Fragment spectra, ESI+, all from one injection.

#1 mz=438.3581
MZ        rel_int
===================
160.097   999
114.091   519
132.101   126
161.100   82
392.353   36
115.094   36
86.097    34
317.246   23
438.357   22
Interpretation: Likely formula C26H47NO4 ([M+H]+, ion C26H48NO4+). Class: Carboxylic acids and derivatives. tR 7.4 min.
Assigned peaks: 438.357 = C26H48NO4+ (precursor); 160.097 = C7H14NO3+; 132.101 = C6H14NO2+; 114.091 = C6H12NO+

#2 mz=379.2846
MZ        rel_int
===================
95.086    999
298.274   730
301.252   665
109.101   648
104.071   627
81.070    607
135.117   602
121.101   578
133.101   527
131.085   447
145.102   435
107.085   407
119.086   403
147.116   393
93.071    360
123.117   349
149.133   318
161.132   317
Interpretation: Likely formula C23H38O4 ([M+H]+, ion C23H39O4+). tR 7.1 min.
Assigned peaks: 161.132 = C12H17+; 149.133 = C11H17+; 147.116 = C11H15+; 145.102 = C11H13+; 133.101 = C10H13+; 131.085 = C10H11+; 123.117 = C9H15+; 119.086 = C9H11+; 109.101 = C8H13+; 107.085 = C8H11+; 95.086 = C7H11+; 81.070 = C6H9+
Possible structures for C23H38O4 [M+H]+ (probability): 0.18 Persenone A, CCCCCC=CCC=CCCCCCC=CC(=O)CC(O)COC(C)=O; 0.82 other

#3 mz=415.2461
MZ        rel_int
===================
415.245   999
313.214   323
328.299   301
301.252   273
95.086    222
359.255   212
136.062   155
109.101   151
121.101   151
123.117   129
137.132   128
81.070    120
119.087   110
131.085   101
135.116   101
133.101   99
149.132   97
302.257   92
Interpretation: Likely formula C23H36O5 ([M+Na]+, ion C23H36NaO5+). This scan alone may not settle the call. tR 7.1 min.
Assigned peaks: 415.245 = C23H36NaO5+ (precursor); 359.255 = C21H36NaO3+ (C2O2 lost); 313.214 = C19H30NaO2+; 301.252 = C21H33O+; 149.132 = C11H17+; 137.132 = C10H17+; 133.101 = C10H13+; 123.117 = C9H15+; 119.087 = C9H11+; 109.101 = C8H13+; 95.086 = C7H11+; 81.070 = C6H9+

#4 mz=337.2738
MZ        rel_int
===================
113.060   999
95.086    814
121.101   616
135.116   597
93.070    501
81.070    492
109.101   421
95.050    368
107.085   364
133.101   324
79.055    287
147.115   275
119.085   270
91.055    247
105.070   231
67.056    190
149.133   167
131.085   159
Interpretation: Likely formula C21H38O4 ([M+H-H2O]+, ion C21H37O3+). tR 7.8 min.
Assigned peaks: 149.133 = C11H17+; 133.101 = C10H13+; 119.085 = C9H11+; 113.060 = C6H9O2+; 109.101 = C8H13+; 107.085 = C8H11+; 105.070 = C8H9+; 95.086 = C7H11+; 95.050 = C6H7O+; 93.070 = C7H9+; 91.055 = C7H7+; 81.070 = C6H9+; 79.055 = C6H7+

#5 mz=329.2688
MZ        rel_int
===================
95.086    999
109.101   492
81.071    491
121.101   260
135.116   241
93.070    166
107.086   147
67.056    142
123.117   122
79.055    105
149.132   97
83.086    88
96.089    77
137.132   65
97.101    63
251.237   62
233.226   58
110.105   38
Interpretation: [M+H]+ of C19H36O4; a weak lead is Avocadene 1-acetate, C=CCCCCCCCCCCCC(O)CC(O)COC(C)=O or something close to it. Class: Fatty Acyls. tR 7.7 min.
Assigned peaks: 251.237 = C17H31O+ (C2H6O3 lost); 233.226 = C17H29+ (C2H8O4 lost); 149.132 = C11H17+; 137.132 = C10H17+; 123.117 = C9H15+; 109.101 = C8H13+; 107.086 = C8H11+; 97.101 = C7H13+; 95.086 = C7H11+; 93.070 = C7H9+; 83.086 = C6H11+; 81.071 = C6H9+; 79.055 = C6H7+
Possible structures for C19H36O4 [M+H]+ (probability): 0.67 Avocadene 1-acetate, C=CCCCCCCCCCCCC(O)CC(O)COC(C)=O; 0.07 [(3R,5R)-1,3-dihydroxyheptadec-16-en-5-yl] acetate, C=CCCCCCCCCCCC(CC(O)CCO)OC(C)=O; 0.05 3,5-dihydroxyheptadec-16-enyl acetate, C=CCCCCCCCCCCC(O)CC(O)CCOC(C)=O; 0.04 1,5-dihydroxyheptadec-16-en-3-yl acetate, C=CCCCCCCCCCCC(O)CC(CCO)OC(C)=O; 0.17 other

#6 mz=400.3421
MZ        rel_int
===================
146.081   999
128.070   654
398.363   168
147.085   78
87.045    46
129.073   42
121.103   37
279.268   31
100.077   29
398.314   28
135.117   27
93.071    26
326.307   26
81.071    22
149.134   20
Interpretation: Tentative composition C23H46NO4+. tR 7.3 min.
Assigned peaks: 146.081 = C6H12NO3+; 128.070 = C6H10NO2+; 87.045 = C4H7O2+

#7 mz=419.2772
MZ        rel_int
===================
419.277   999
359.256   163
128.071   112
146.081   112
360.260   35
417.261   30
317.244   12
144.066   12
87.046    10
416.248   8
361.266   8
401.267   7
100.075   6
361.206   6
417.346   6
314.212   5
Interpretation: Composition C23H40NaO5+; not identified further. This scan alone may not settle the call. tR 7.1 min.

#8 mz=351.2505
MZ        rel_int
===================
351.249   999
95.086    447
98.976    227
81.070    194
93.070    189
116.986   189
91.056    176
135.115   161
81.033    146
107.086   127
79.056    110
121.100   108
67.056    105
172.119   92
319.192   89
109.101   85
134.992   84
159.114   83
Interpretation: Likely formula C19H36O4 ([M+Na]+, ion C19H36NaO4+). Class: Fatty Acyls. tR 7.5 min.
Assigned peaks: 351.249 = C19H36NaO4+ (precursor); 109.101 = C8H13+; 107.086 = C8H11+; 95.086 = C7H11+; 93.070 = C7H9+; 81.070 = C6H9+; 81.033 = C5H5O+
Possible structures for C19H36O4 [M+Na]+ (probability): 0.10 1,2-dihydroxyheptadec-16-en-4-yl acetate, C=CCCCCCCCCCCCC(CC(O)CO)OC(C)=O; 0.06 Avocadene 1-acetate, C=CCCCCCCCCCCCC(O)CC(O)COC(C)=O; 0.84 other

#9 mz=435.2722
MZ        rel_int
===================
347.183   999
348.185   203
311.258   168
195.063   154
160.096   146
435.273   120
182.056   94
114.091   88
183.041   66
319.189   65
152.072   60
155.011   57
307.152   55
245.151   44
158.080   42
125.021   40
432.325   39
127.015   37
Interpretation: Tentative composition C23H40NaO6+. tR 7.3 min.
Assigned peaks: 435.273 = C23H40NaO6+ (precursor); 347.183 = C18H28NaO5+ (C5H12O lost); 319.189 = C17H28NaO4+; 311.258 = C19H35O3+; 307.152 = C15H24NaO5+; 245.151 = C14H22NaO2+; 195.063 = C8H12NaO4+; 125.021 = C4H6NaO3+

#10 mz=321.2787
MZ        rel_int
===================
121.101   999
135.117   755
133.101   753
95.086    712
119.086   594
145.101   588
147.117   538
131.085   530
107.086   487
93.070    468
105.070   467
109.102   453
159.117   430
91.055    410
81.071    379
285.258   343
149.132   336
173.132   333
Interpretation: Likely formula C21H36O2 ([M+H]+, ion C21H37O2+). tR 7.7 min.
Assigned peaks: 285.258 = C21H33+ (2 H2O lost); 173.132 = C13H17+; 159.117 = C12H15+; 149.132 = C11H17+; 147.117 = C11H15+; 145.101 = C11H13+; 133.101 = C10H13+; 131.085 = C10H11+; 119.086 = C9H11+; 109.102 = C8H13+; 107.086 = C8H11+; 105.070 = C8H9+; 95.086 = C7H11+; 93.070 = C7H9+; 91.055 = C7H7+; 81.071 = C6H9+
Possible structures for C21H36O2 [M+H]+ (probability): 0.28 pregnanediol, CC(O)C1CCC2C3CCC4CC(O)CCC4(C)C3CCC12C; 0.05 bolasterone m, CC1CC2CC(O)CCC2(C)C2CCC3(C)C(CCC3(C)O)C12; 0.67 other

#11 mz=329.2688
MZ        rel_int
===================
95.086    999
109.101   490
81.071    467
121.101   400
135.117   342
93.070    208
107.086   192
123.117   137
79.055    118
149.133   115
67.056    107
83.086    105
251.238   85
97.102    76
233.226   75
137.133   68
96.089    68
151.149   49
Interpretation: [M+H]+ of C19H36O4; a weak lead is Avocadene 1-acetate, C=CCCCCCCCCCCCC(O)CC(O)COC(C)=O or something close to it. Class: Fatty Acyls. tR 7.5 min.
Assigned peaks: 251.238 = C17H31O+ (C2H6O3 lost); 233.226 = C17H29+ (C2H8O4 lost); 151.149 = C11H19+; 149.133 = C11H17+; 137.133 = C10H17+; 123.117 = C9H15+; 109.101 = C8H13+; 107.086 = C8H11+; 97.102 = C7H13+; 95.086 = C7H11+; 93.070 = C7H9+; 83.086 = C6H11+; 81.071 = C6H9+; 79.055 = C6H7+
Possible structures for C19H36O4 [M+H]+ (probability): 0.67 Avocadene 1-acetate, C=CCCCCCCCCCCCC(O)CC(O)COC(C)=O; 0.07 [(3R,5R)-1,3-dihydroxyheptadec-16-en-5-yl] acetate, C=CCCCCCCCCCCC(CC(O)CCO)OC(C)=O; 0.05 3,5-dihydroxyheptadec-16-enyl acetate, C=CCCCCCCCCCCC(O)CC(O)CCOC(C)=O; 0.04 1,5-dihydroxyheptadec-16-en-3-yl acetate, C=CCCCCCCCCCCC(O)CC(CCO)OC(C)=O; 0.17 other

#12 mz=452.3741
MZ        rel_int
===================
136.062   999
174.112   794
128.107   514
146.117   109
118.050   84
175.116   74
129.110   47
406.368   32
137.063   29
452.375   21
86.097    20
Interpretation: Tentative composition C27H50NO4+. This scan alone may not settle the call. tR 7.6 min.
Assigned peaks: 452.375 = C27H50NO4+ (precursor); 174.112 = C8H16NO3+; 146.117 = C7H16NO2+; 136.062 = C4H10NO4+; 128.107 = C7H14NO+; 118.050 = C4H8NO3+

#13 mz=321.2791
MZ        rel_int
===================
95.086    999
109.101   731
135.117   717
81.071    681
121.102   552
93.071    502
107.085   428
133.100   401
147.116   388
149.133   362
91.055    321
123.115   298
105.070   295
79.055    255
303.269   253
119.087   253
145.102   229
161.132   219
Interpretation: A weak lead: FA 21:3, C21H36O2, [M+H]+. tR 7.5 min.
Assigned peaks: 303.269 = C21H35O+ (H2O lost); 149.133 = C11H17+; 147.116 = C11H15+; 119.087 = C9H11+; 109.101 = C8H13+; 107.085 = C8H11+; 105.070 = C8H9+; 95.086 = C7H11+; 91.055 = C7H7+; 81.071 = C6H9+; 79.055 = C6H7+

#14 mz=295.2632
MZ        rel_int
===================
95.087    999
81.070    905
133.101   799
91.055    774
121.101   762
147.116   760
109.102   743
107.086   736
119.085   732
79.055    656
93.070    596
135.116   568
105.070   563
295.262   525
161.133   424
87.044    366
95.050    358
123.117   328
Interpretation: Composition C19H35O2+; not identified further. tR 7.3 min.
Assigned peaks: 295.262 = C19H35O2+ (precursor); 161.133 = C12H17+; 133.101 = C10H13+; 123.117 = C9H15+; 119.085 = C9H11+; 109.102 = C8H13+; 107.086 = C8H11+; 105.070 = C8H9+; 95.050 = C6H7O+; 93.070 = C7H9+; 91.055 = C7H7+; 87.044 = C4H7O2+; 81.070 = C6H9+

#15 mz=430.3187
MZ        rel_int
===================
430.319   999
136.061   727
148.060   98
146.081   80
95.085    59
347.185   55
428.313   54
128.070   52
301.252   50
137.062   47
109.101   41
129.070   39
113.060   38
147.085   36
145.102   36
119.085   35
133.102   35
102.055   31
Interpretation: Fragments with one fitting formula: 146.081 C6H12NO3+, 129.070 C10H9+, 113.060 C6H9O2+, 109.101 C8H13+, 95.085 C7H11+. tR 7.3 min.

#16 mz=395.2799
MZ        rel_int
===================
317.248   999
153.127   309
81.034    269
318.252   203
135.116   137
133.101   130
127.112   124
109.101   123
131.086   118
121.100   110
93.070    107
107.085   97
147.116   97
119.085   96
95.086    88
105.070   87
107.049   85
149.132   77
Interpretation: Likely formula C23H38O5 ([M+H]+, ion C23H39O5+). tR 7.4 min.
Assigned peaks: 317.248 = C21H33O2+ (C2H6O3 lost); 153.127 = C10H17O+; 149.132 = C11H17+; 147.116 = C11H15+; 133.101 = C10H13+; 131.086 = C10H11+; 127.112 = C8H15O+; 119.085 = C9H11+; 109.101 = C8H13+; 107.085 = C8H11+; 107.049 = C7H7O+; 105.070 = C8H9+; 95.086 = C7H11+; 93.070 = C7H9+; 81.034 = C5H5O+

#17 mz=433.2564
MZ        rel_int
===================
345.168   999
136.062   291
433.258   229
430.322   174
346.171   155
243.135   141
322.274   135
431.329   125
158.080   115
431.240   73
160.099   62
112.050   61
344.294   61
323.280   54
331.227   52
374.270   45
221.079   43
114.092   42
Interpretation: Composition C23H38NaO6+; not identified further. This scan alone may not settle the call. tR 7.1 min.
Assigned peaks: 433.258 = C23H38NaO6+ (precursor); 345.168 = C18H26NaO5+ (C5H12O lost); 331.227 = C21H31O3+; 243.135 = C14H20NaO2+; 221.079 = C10H14NaO4+

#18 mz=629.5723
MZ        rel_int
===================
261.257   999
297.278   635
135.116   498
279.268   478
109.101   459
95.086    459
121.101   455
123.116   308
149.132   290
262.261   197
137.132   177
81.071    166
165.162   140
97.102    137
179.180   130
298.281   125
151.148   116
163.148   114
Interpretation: Ranked ion formulas (unconfirmed): C38H77O6+, score 0.78. If right, neutral C38H76O6, [M+H]+. Under C38H77O6+: main product ions: 297.278 C19H37O2+, 279.268 C19H35O+, 261.257 C19H33+, 179.180 C13H23+, 163.148 C12H19+, 151.148 C11H19+, 149.132 C11H17+, 137.132 C10H17+, 123.116 C9H15+, 109.101 C8H13+, 97.102 C7H13+, 95.086 C7H11+, 81.071 C6H9+. tR 7.8 min.

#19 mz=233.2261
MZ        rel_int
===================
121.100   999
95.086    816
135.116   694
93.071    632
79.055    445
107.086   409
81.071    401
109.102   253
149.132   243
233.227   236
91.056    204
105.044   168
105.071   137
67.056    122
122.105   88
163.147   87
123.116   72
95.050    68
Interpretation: Tentative composition C17H29+. This scan alone may not settle the call. tR 7.5 min.
Assigned peaks: 233.227 = C17H29+ (precursor); 149.132 = C11H17+ (C6H12 lost); 109.102 = C8H13+; 107.086 = C8H11+; 105.071 = C8H9+; 95.086 = C7H11+; 93.071 = C7H9+; 81.071 = C6H9+

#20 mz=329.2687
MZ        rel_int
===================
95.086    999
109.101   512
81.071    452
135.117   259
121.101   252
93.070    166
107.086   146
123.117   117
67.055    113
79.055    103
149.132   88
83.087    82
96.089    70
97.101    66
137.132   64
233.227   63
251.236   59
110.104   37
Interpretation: [M+H]+ of C19H36O4; a weak lead is Avocadene 1-acetate, C=CCCCCCCCCCCCC(O)CC(O)COC(C)=O or something close to it. Class: Fatty Acyls. tR 7.7 min.
Assigned peaks: 233.227 = C17H29+ (C2H8O4 lost); 149.132 = C11H17+; 137.132 = C10H17+; 123.117 = C9H15+; 109.101 = C8H13+; 107.086 = C8H11+; 97.101 = C7H13+; 95.086 = C7H11+; 93.070 = C7H9+; 83.087 = C6H11+; 81.071 = C6H9+; 79.055 = C6H7+
Possible structures for C19H36O4 [M+H]+ (probability): 0.67 Avocadene 1-acetate, C=CCCCCCCCCCCCC(O)CC(O)COC(C)=O; 0.07 [(3R,5R)-1,3-dihydroxyheptadec-16-en-5-yl] acetate, C=CCCCCCCCCCCC(CC(O)CCO)OC(C)=O; 0.05 3,5-dihydroxyheptadec-16-enyl acetate, C=CCCCCCCCCCCC(O)CC(O)CCOC(C)=O; 0.04 1,5-dihydroxyheptadec-16-en-3-yl acetate, C=CCCCCCCCCCCC(O)CC(CCO)OC(C)=O; 0.17 other

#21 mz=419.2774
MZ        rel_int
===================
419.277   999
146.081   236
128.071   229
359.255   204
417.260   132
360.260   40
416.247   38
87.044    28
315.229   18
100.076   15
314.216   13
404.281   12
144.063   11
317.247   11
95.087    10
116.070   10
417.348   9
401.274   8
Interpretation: Composition C23H40NaO5+; not identified further. This scan alone may not settle the call. tR 7.1 min.

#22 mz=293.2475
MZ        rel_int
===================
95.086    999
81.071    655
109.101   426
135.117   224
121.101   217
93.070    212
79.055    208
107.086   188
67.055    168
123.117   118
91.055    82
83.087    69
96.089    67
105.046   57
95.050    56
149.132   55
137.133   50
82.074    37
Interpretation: A weak lead: FA 18:3 methyl ester, C19H32O2, [M+H]+. tR 7.7 min.
Assigned peaks: 149.132 = C11H17+; 137.133 = C10H17+; 123.117 = C9H15+; 109.101 = C8H13+; 107.086 = C8H11+; 95.086 = C7H11+; 95.050 = C6H7O+; 93.070 = C7H9+; 91.055 = C7H7+; 81.071 = C6H9+; 79.055 = C6H7+

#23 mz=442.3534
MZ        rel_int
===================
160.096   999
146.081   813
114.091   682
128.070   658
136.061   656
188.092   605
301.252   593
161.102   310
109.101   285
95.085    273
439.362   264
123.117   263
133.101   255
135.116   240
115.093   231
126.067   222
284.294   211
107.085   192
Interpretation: Ranked ion formulas (unconfirmed): C25H48NO5+, score 0.71. Under C25H48NO5+: fragment formulas: 284.294 C18H38NO+, 188.092 C8H14NO4+, 160.096 C7H14NO3+, 146.081 C6H12NO3+, 136.061 C4H10NO4+, 133.101 C10H13+, 128.070 C6H10NO2+, 123.117 C9H15+, 114.091 C6H12NO+, 109.101 C8H13+, 107.085 C8H11+, 95.085 C7H11+. tR 7.2 min.

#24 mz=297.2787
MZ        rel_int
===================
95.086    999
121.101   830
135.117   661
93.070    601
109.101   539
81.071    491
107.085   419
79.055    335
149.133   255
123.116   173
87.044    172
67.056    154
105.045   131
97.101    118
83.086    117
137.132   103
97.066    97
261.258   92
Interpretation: Likely formula C19H36O2 ([M+H]+, ion C19H37O2+). tR 7.8 min.
Assigned peaks: 261.258 = C19H33+ (2 H2O lost); 149.133 = C11H17+; 137.132 = C10H17+; 123.116 = C9H15+; 109.101 = C8H13+; 107.085 = C8H11+; 97.101 = C7H13+; 95.086 = C7H11+; 93.070 = C7H9+; 87.044 = C4H7O2+; 83.086 = C6H11+; 81.071 = C6H9+; 79.055 = C6H7+

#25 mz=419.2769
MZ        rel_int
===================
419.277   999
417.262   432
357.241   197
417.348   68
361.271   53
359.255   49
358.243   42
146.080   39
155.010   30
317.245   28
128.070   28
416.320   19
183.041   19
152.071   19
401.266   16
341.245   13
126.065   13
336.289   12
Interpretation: Tentative composition C23H40NaO5+. This scan alone may not settle the call. tR 7.3 min.

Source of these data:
Source given for the study: food metagenome
Instrument: maXis
Material: avocado
Method: dilution 1x
Dataset: GFOP - subsets - Qemistree
Keywords: food, global foodomics
Repository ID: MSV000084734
